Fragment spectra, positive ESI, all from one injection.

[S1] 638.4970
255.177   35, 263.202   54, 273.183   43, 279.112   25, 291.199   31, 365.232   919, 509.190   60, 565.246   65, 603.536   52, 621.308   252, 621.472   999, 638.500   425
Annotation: Losses from the precursor: NH3 to 621.472. Formula candidates: C35H69NNaO7+ (64% of fragment height). Elutes at 5.8 min.

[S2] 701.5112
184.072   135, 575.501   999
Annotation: Tentative composition C39H74O8P+. This scan alone may not settle the call. Elutes at 5.8 min.

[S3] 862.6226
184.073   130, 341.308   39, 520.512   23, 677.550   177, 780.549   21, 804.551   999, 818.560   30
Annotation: Tentatively the lipid Hex2Cer 34:1;O2 (C46H87NO13, [M+H]+). This scan alone may not settle the call. Elutes at 5.9 min.

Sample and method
Method: positive mode
Run type: pooled QC
Study: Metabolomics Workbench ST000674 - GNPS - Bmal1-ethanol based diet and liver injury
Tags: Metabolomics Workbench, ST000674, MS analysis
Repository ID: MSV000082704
